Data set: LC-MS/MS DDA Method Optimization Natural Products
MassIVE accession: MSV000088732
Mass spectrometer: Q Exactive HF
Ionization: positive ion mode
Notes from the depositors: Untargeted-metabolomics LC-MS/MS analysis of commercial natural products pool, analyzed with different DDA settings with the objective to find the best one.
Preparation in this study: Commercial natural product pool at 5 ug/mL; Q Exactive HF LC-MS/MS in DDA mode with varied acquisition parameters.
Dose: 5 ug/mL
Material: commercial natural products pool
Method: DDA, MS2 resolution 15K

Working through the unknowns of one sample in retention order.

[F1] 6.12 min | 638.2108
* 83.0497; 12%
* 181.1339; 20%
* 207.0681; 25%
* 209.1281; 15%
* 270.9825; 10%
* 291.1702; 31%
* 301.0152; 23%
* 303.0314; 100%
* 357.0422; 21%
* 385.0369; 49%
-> Fragments with one fitting formula: 83.0497 C5H7O+.

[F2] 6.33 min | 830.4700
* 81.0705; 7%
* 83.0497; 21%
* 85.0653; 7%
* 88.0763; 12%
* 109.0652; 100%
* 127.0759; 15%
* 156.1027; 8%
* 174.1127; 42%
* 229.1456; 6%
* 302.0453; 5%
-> Fragments with one fitting formula: 174.1127 C8H16NO3+, 156.1027 C8H14NO2+, 127.0759 C7H11O2+, 109.0652 C7H9O+, 88.0763 C4H10NO+, 85.0653 C5H9O+, 83.0497 C5H7O+, 81.0705 C6H9+.

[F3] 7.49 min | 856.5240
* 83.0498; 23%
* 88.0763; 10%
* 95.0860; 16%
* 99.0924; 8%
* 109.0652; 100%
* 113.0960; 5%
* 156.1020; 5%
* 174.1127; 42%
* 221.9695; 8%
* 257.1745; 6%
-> Fragments with one fitting formula: 174.1127 C8H16NO3+, 156.1020 C8H14NO2+, 113.0960 C7H13O+, 109.0652 C7H9O+, 99.0924 C5H11N2+, 95.0860 C7H11+, 88.0763 C4H10NO+, 83.0498 C5H7O+.

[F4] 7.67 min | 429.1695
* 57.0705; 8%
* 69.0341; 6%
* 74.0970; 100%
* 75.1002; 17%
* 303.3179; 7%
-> Fragments with one fitting formula: 74.0970 C4H12N+, 69.0341 C4H5O+, 57.0705 C4H9+. Candidate ion formulas, none certain: C19H29N2O7S+ 0.33.

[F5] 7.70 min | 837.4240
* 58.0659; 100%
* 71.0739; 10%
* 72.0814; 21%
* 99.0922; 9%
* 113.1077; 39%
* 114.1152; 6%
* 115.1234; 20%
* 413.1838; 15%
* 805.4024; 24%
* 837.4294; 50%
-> [M+H]+ of C44H60N4O12; a weak lead is COC1C=COC2(C)Oc3c(C)c(O)c4c(O)c(c(C=NN5CCCN(C)CC5)c(O)c4c3C2=O)NC(=O)C(C)=CC=CC(C)C(O)C(C)C(O)C(C)C(OC(C)=O)C1C or something close to it. (p = 0.52).
Assigned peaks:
- 58.0659 C3H8N+
- 72.0814 C4H10N+
- 99.0922 C5H11N2+
- 113.1077 C6H13N2+
- 115.1234 C6H15N2+
- 805.4024 C43H57N4O11+ (CH4O lost)
- 837.4294 C44H61N4O12+ (precursor)
Candidates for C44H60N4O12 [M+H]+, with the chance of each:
- Rifametane, CCN(CC)C(C)=NN=Cc1c2c(O)c3c(O)c(C)c4c(c3c1O)C(=O)C(C)(OC=CC(OC)C(C)C(OC(C)=O)C(C)C(O)C(C)C(O)C(C)C=CC=C(C)C(=O)N2)O4 0.24
- CCN1CCN(N=Cc2c3c(O)c4c(O)c(C)c5c(c4c2O)C(=O)C(C)(OC=CC(OC)C(C)C(OC(C)=O)C(C)C(O)C(C)C(O)C(C)C=CC=C(C)C(=O)N3)O5)CC1 0.23
- COC1C=COC2(C)Oc3c(C)c(O)c4c(O)c(c(C=NN5CCCN(C)CC5)c(O)c4c3C2=O)NC(=O)C(C)=CC=CC(C)C(O)C(C)C(O)C(C)C(OC(C)=O)C1C 0.07
- other 0.46

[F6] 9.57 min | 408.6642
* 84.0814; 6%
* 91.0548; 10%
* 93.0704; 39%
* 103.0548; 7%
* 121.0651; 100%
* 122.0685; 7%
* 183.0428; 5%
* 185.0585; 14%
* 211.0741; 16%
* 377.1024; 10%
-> Fragments with one fitting formula: 121.0651 C8H9O+, 103.0548 C8H7+, 93.0704 C7H9+, 91.0548 C7H7+, 84.0814 C5H10N+.

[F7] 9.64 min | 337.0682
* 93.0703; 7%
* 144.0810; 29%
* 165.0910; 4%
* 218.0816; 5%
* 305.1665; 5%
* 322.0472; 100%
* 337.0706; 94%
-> Fragments with one fitting formula: 144.0810 C10H10N+, 93.0703 C7H9+.

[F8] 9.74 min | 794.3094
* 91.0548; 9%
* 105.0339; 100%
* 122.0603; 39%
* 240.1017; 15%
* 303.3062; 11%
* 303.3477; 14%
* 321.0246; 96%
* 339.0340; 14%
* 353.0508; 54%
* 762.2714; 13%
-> Fragments with one fitting formula: 122.0603 C7H8NO+, 91.0548 C7H7+.

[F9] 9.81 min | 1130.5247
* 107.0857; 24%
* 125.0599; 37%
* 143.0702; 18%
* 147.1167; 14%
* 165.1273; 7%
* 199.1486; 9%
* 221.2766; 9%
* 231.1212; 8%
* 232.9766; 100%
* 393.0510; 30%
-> Fragments with one fitting formula: 147.1167 C11H15+, 143.0702 C7H11O3+, 125.0599 C7H9O2+, 107.0857 C8H11+.

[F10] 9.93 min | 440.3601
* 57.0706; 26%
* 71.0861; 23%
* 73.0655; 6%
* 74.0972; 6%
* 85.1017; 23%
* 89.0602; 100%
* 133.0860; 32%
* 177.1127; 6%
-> [M+NH4]+ of C22H46O7; a weak lead is CCCCCCCCCCOCCOCCOCCOCCOCCOCCO or something close to it. Class: Organooxygen compounds. (p = 0.63).
Assigned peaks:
- 57.0706 C4H9+
- 71.0861 C5H11+
- 73.0655 C4H9O+
- 85.1017 C6H13+
- 89.0602 C4H9O2+
- 133.0860 C6H13O3+
- 177.1127 C8H17O4+
Candidates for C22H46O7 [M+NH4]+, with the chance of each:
- CCCCCCCCCCOCCOCCOCCOCCOCCOCCO 0.63
- CC(C)CCCCCCCOCCOCCOCCOCCOCCOCCO 0.06
- other 0.31

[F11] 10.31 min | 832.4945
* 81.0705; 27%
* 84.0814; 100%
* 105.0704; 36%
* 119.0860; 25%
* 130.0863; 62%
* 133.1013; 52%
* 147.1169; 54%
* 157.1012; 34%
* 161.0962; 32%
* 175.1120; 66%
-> Fragments with one fitting formula: 157.1012 C12H13+, 147.1169 C11H15+, 133.1013 C10H13+, 130.0863 C6H12NO2+, 119.0860 C9H11+, 105.0704 C8H9+, 84.0814 C5H10N+, 81.0705 C6H9+. Possible markers: 84.0814 (lysine or pipecolate immonium).

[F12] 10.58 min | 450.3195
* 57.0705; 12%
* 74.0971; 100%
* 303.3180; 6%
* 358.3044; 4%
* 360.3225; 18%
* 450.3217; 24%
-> Fragments with one fitting formula: 74.0971 C4H12N+, 57.0705 C4H9+.

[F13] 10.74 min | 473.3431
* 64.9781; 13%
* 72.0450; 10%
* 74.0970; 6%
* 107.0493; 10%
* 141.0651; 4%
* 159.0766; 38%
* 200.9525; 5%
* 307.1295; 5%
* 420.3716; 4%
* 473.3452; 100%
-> Fragments with one fitting formula: 159.0766 C6H11N2O3+, 107.0493 C7H7O+, 74.0970 C4H12N+, 72.0450 C3H6NO+.

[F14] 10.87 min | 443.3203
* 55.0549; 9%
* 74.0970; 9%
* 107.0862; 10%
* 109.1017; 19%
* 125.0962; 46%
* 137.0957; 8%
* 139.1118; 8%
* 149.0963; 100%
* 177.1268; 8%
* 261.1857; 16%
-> Fragments with one fitting formula: 149.0963 C10H13O+, 139.1118 C9H15O+, 125.0962 C8H13O+, 109.1017 C8H13+, 107.0862 C8H11+, 74.0970 C4H12N+, 55.0549 C4H7+.

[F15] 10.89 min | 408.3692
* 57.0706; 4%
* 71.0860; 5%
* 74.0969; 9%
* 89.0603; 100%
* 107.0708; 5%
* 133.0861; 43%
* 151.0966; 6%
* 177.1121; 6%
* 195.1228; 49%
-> [M+NH4]+ of C22H46O5; a weak lead is 2-[2-[2-(2-tetradecoxyethoxy)ethoxy]ethoxy]ethanol, CCCCCCCCCCCCCCOCCOCCOCCOCCO or something close to it. Class: Organooxygen compounds. (p = 0.64).
Assigned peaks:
- 57.0706 C4H9+
- 71.0860 C5H11+
- 107.0708 C4H11O3+
- 151.0966 C6H15O4+
- 195.1228 C8H19O5+
Candidates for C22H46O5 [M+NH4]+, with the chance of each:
- 2-[2-[2-(2-tetradecoxyethoxy)ethoxy]ethoxy]ethanol, CCCCCCCCCCCCCCOCCOCCOCCOCCO 0.64
- other 0.36

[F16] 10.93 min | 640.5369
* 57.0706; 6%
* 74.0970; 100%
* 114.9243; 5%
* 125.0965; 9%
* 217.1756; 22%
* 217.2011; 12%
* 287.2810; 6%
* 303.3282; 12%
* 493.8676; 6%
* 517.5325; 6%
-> Fragments with one fitting formula: 125.0965 C8H13O+, 74.0970 C4H12N+.

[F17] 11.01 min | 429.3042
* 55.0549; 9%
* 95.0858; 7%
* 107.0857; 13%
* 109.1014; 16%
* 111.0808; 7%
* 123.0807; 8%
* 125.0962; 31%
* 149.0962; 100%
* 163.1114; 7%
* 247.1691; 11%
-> Fragments with one fitting formula: 149.0962 C10H13O+, 125.0962 C8H13O+, 123.0807 C8H11O+, 111.0808 C7H11O+, 109.1014 C8H13+, 107.0857 C8H11+, 95.0858 C7H11+, 55.0549 C4H7+.

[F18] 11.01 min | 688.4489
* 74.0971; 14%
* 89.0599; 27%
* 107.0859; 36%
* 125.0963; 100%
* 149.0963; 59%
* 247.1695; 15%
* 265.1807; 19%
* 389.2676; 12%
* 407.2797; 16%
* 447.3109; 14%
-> Fragments with one fitting formula: 149.0963 C10H13O+, 125.0963 C8H13O+, 107.0859 C8H11+, 89.0599 C4H9O2+, 74.0971 C4H12N+. Possible markers: 89.0599 (polyethylene glycol unit).

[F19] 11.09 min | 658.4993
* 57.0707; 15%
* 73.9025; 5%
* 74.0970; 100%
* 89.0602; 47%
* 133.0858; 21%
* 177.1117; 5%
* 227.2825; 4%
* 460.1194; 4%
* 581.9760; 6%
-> Fragments with one fitting formula: 133.0858 C6H13O3+, 89.0602 C4H9O2+, 74.0970 C4H12N+. Possible markers: 133.0858 (polyethylene glycol unit), 89.0602 (polyethylene glycol unit).

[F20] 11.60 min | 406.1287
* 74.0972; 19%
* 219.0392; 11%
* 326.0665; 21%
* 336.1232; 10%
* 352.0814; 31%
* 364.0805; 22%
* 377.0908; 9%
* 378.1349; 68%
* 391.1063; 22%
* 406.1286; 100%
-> Best ion formula, uncertain: C23H20NO6+. (p = 0.81).
Assigned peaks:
- 326.0665 C17H12NO6+ (C6H8 lost)
- 336.1232 C20H18NO4+ (C3H2O2 lost)
- 352.0814 C19H14NO6+ (C4H6 lost)
- 377.0908 C21H15NO6+•
- 378.1349 C22H20NO5+ (CO lost)
- 391.1063 C22H17NO6+•
- 406.1286 C23H20NO6+ (precursor)

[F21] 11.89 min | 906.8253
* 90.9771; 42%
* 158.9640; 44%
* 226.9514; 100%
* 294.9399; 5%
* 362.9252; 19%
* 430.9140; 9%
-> Reads as salt cluster ion (C13H13O26Na14+). This scan alone may not settle the call. (p = 0.88)

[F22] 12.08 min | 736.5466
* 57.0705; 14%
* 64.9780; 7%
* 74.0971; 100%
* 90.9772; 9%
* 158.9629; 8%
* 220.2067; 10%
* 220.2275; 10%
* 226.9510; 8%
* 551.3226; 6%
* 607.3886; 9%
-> Fragments with one fitting formula: 74.0971 C4H12N+, 57.0705 C4H9+.

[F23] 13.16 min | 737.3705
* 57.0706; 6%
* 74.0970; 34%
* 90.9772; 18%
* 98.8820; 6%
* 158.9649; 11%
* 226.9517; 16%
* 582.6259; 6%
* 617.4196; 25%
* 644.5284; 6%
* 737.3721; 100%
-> Fragments with one fitting formula: 74.0970 C4H12N+, 57.0706 C4H9+.

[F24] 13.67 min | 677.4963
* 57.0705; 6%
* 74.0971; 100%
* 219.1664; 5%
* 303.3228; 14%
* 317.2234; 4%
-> Fragments with one fitting formula: 74.0971 C4H12N+, 57.0705 C4H9+.

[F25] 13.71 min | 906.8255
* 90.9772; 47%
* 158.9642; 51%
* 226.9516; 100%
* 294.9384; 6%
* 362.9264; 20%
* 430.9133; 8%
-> Reads as salt cluster ion (C13H9O22F6Na12+). This scan alone may not settle the call. (p = 0.70)

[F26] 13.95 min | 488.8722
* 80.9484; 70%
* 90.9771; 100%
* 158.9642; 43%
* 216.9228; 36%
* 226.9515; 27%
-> Reads as inorganic or metal-containing ion. (p = 0.80)

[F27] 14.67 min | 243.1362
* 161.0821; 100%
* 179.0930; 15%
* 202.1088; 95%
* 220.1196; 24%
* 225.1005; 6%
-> Best ion formula, uncertain: C12H15N6+. This ion alone may not settle the call. (p = 0.73).
Assigned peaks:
- 161.0821 C8H9N4+ (C4H6N2 lost)
- 202.1088 C10H12N5+ (C2H3N lost)

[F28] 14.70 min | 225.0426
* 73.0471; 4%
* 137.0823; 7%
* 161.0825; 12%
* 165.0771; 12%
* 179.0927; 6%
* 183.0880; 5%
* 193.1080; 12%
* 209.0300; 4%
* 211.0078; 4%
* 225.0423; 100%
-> Reads as inorganic or metal-containing ion. This scan alone may not settle the call. (p = 0.63)
